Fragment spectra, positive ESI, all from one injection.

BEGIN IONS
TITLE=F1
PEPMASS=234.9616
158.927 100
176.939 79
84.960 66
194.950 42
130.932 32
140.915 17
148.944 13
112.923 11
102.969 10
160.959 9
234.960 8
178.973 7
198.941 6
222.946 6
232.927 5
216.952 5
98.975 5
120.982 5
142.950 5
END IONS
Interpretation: Likely inorganic or metal-containing ion. tR 0.2 min.

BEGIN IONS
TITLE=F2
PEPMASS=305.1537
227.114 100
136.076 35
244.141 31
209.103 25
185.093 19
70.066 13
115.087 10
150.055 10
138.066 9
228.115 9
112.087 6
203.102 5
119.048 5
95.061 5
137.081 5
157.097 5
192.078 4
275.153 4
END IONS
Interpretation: Fragments with one fitting formula: 115.087 C5H11N2O+, 70.066 C4H8N+. tR 0.5 min.

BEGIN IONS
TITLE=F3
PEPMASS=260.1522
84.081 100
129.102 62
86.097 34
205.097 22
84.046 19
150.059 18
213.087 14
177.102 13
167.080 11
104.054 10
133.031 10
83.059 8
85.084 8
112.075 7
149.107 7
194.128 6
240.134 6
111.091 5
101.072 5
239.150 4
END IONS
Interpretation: Fragments with one fitting formula: 86.097 C5H12N+, 84.081 C5H10N+, 84.046 C4H6NO+. tR 0.6 min.

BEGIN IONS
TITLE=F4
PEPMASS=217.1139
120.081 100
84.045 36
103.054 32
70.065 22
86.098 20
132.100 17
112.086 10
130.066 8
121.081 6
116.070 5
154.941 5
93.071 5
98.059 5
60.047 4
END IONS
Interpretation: Fragments with one fitting formula: 84.045 C4H6NO+, 70.065 C4H8N+. tR 0.6 min.

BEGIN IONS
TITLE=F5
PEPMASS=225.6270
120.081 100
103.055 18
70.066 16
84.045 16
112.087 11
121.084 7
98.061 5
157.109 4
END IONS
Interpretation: No annotation. tR 0.6 min.

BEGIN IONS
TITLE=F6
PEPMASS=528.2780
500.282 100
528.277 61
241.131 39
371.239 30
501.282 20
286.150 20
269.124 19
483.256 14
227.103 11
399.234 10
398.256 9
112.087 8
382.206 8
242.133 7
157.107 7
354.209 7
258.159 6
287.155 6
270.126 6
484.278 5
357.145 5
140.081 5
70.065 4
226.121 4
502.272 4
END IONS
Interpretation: Neutral losses: CO to 500.282, CH3NO to 483.256, C5H7NO3 to 399.234. tR 0.7 min.

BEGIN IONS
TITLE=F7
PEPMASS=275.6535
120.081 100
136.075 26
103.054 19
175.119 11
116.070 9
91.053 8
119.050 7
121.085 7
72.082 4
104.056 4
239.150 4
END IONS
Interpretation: Not annotated. tR 0.7 min.

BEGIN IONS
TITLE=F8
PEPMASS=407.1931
292.130 100 C14H18N3O4+
115.087 60 C5H11N2O+
182.082 57 C9H12NO3+
293.114 55
247.108 53 C13H15N2O3+
136.076 48 C8H10NO+
198.124 42 C9H16N3O2+
226.119 38
70.066 31 C4H8N+
101.071 21 C4H9N2O+
165.055 21 C9H9O3+
310.141 14
407.192 11 C19H27N4O6+ (precursor)
84.045 11 C4H6NO+
248.108 10
390.166 9 C19H24N3O6+ (NH3 lost)
294.118 8
83.061 8 C4H7N2+
246.123 7 C13H16N3O2+
153.101 7 C8H13N2O+
129.067 7 C5H9N2O2+
183.085 7
202.087 6 C12H12NO2+
199.126 5
227.121 5
157.061 4 C6H9N2O3+
END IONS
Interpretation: Likely Pro-Gln-Tyr, NC(=O)CCC(NC(=O)C1CCCN1)C(=O)NC(Cc1ccc(O)cc1)C(=O)O or a close isomer (C19H26N4O6, [M+H]+). tR 0.8 min.
Ranked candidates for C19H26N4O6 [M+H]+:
- Pro-Gln-Tyr, NC(=O)CCC(NC(=O)C1CCCN1)C(=O)NC(Cc1ccc(O)cc1)C(=O)O 0.79
- not listed 0.21

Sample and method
Sample origin: Mus musculus
MS platform: impact
Sample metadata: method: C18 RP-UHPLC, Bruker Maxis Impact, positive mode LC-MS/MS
